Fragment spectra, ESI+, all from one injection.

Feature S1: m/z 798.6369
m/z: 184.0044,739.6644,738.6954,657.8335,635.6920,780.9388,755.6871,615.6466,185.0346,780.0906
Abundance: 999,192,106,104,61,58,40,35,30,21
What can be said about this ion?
Tentative composition C46H89NO7P+. This scan alone may not settle the call. Eluted at 3898 s.

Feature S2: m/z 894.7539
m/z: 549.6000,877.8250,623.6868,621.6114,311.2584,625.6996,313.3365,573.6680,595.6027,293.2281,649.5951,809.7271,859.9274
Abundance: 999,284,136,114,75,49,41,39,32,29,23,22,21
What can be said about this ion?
Tentative composition C57H100NO6+. Eluted at 4169 s.

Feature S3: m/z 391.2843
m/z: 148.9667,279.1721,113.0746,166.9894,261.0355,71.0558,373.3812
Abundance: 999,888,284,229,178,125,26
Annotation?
Tentative composition C24H39O4+. This scan alone may not settle the call. Some main peaks are unassigned, so the spectrum may be mixed. Eluted at 4093 s.

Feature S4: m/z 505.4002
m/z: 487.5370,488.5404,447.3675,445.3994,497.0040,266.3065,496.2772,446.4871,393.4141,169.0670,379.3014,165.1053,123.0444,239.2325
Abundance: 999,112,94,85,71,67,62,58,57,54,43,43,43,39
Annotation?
Tentative composition C30H53N2O4+. This scan alone may not settle the call. Eluted at 3593 s.

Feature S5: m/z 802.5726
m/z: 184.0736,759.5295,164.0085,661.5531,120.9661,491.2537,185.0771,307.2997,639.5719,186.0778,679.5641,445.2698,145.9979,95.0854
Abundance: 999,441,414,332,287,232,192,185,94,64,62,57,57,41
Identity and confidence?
Tentative composition C45H82NNaO7P+. Eluted at 3664 s.
Peak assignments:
759.5295 C43H77NaO7P+
639.5719 C43H75O3+
491.2537 C25H41NaO6P+
307.2997 C21H39O+
164.0085 C2H8NNaO4P+
145.9979 C2H6NNaO3P+
95.0854 C7H11+

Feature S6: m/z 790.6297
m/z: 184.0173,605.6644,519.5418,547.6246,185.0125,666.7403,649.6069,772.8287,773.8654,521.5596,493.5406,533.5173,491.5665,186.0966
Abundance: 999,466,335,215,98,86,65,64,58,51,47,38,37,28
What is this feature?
Tentative composition C44H89NO8P+. Eluted at 4090 s.

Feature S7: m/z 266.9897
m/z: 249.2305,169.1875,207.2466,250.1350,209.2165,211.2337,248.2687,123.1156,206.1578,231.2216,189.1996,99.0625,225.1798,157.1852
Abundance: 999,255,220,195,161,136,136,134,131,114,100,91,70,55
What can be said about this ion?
Likely inorganic or metal-containing ion. This scan alone may not settle the call. Eluted at 4094 s.

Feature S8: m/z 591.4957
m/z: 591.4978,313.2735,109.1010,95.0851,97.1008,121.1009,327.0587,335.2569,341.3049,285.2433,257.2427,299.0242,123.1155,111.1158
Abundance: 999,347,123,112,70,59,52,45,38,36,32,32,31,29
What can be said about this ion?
Tentative composition C35H68NaO5+. Eluted at 3663 s.
Peak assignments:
591.4978 C35H68NaO5+ precursor
341.3049 C21H41O3+
335.2569 C19H36NaO3+
313.2735 C19H37O3+
285.2433 C17H33O3+
121.1009 C9H13+
111.1158 C8H15+
109.1010 C8H13+
97.1008 C7H13+
95.0851 C7H11+

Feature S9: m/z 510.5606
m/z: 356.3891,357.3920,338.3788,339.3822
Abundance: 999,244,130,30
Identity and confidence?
Tentative composition C34H72NO+. Eluted at 4344 s.
Peak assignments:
356.3891 C23H50NO+
338.3788 C23H48N+

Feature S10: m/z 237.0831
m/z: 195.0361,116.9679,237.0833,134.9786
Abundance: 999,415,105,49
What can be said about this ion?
Reads as calcium adduct ion (CaC8H21O3S+). Eluted at 4127 s.

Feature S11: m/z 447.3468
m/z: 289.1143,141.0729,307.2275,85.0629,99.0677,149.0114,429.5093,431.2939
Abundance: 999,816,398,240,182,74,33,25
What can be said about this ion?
Tentative composition C28H47O4+. Some main peaks are unassigned, so the spectrum may be mixed. Eluted at 4308 s.

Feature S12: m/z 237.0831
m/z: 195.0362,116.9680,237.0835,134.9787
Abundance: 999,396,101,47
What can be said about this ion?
Reads as calcium adduct ion (CaC8H21O3S+). Eluted at 4317 s.

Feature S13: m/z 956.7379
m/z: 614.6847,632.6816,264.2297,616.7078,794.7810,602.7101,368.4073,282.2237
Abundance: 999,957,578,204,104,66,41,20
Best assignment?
The ion is C54H102NO12+. This scan alone may not settle the call. Eluted at 3749 s.

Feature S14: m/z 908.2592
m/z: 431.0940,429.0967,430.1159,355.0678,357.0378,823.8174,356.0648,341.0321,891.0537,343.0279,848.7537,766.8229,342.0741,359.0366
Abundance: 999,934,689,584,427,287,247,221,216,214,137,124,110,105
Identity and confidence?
Likely siloxane background ion. This scan alone may not settle the call. Eluted at 3991 s.

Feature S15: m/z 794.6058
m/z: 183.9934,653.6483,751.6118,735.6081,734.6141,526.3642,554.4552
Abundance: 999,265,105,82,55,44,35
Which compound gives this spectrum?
Tentative composition C46H85NO7P+. This scan alone may not settle the call. Eluted at 3588 s.

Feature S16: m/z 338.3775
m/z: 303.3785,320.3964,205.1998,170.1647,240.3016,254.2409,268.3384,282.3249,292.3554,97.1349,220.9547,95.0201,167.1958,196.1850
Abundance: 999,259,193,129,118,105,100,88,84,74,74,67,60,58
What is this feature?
Tentative composition C23H48N+. This scan alone may not settle the call. Eluted at 3455 s.

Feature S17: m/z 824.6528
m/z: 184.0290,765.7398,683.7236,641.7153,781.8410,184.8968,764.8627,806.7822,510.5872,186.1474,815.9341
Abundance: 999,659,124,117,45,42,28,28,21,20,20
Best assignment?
Tentative composition C48H91NO7P+. Eluted at 3882 s.
Peak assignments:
184.0290 C8H9O3P+•

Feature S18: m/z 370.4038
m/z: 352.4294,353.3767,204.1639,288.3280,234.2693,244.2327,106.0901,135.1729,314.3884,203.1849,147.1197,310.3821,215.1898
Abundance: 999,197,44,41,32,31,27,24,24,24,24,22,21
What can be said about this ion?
Tentative composition C24H52NO+. Some main peaks are unassigned, so the spectrum may be mixed. Eluted at 4061 s.

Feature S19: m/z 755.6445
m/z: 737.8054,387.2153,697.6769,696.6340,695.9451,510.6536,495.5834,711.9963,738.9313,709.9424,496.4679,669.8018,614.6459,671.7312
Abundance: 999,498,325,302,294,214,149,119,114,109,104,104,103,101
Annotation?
Tentative composition C44H88N2O5P+. This scan alone may not settle the call. Eluted at 4320 s.

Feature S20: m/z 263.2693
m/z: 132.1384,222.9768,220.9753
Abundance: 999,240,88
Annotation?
Tentative composition C14H35N2O2+. Eluted at 4109 s.
Peak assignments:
132.1384 C7H18NO+

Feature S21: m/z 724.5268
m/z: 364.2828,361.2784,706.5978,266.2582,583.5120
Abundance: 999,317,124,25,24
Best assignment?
Tentative composition C41H75NO7P+. This scan alone may not settle the call. Eluted at 3399 s.

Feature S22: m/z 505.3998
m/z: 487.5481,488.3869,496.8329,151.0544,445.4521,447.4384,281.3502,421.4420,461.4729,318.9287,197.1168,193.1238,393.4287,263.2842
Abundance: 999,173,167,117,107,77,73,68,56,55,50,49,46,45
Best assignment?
Tentative composition C30H53N2O4+. This scan alone may not settle the call. Eluted at 3658 s.

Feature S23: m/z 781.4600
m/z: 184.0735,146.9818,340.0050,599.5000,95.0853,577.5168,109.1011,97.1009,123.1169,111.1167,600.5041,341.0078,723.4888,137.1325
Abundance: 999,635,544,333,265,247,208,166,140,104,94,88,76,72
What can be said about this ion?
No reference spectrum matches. Formula: undetermined. By mass alone: 137.1325 C10H17+, 123.1169 C9H15+, 111.1167 C8H15+, 109.1011 C8H13+, 97.1009 C7H13+, 95.0853 C7H11+. Eluted at 3957 s.

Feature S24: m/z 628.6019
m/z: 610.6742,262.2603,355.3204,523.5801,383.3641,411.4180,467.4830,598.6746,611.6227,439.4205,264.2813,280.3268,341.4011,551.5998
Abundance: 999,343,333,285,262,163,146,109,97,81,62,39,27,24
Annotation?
The ion is C42H78NO2+. This scan alone may not settle the call. Some main peaks are unassigned, so the spectrum may be mixed. Eluted at 3772 s.

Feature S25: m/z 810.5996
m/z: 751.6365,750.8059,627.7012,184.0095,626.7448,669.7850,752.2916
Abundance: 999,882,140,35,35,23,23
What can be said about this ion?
The ion is C46H85NO8P+. This scan alone may not settle the call. Some main peaks are unassigned, so the spectrum may be mixed. Eluted at 3844 s.

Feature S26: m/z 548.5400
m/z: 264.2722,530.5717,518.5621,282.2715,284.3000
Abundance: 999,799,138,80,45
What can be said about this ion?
The ion is C36H70NO2+. This scan alone may not settle the call. Some main peaks are unassigned, so the spectrum may be mixed. Eluted at 3526 s.

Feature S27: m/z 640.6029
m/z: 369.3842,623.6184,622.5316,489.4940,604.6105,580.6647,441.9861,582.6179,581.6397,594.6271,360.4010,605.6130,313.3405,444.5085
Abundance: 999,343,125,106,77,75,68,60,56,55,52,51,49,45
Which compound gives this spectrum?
Tentative composition C43H78NO2+. This scan alone may not settle the call. Some main peaks are unassigned, so the spectrum may be mixed. Eluted at 4356 s.

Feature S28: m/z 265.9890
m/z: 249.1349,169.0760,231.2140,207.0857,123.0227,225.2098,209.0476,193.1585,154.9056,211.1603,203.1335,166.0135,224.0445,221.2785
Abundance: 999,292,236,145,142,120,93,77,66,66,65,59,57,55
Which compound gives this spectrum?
Likely inorganic or metal-containing ion. This scan alone may not settle the call. Eluted at 3970 s.

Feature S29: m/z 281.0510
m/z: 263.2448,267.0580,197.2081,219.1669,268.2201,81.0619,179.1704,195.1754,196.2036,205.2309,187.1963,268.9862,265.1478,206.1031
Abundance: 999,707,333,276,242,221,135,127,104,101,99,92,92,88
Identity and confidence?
Tentative composition C12H14N2O2PS+. Another ion of the same compound would help confirm this. Some main peaks are unassigned, so the spectrum may be mixed. Eluted at 3324 s.

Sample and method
Organism: Homo sapiens
Mass spectrometer: LTQ Orbitrap Velos
Treatment: icMERS-CoV infection
Time: 36 h
Material: primary lung fibroblasts
Method: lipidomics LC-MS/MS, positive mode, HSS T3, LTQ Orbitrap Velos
Title: Primary human fibroblasts lipidome response to an icMERS coronavirus
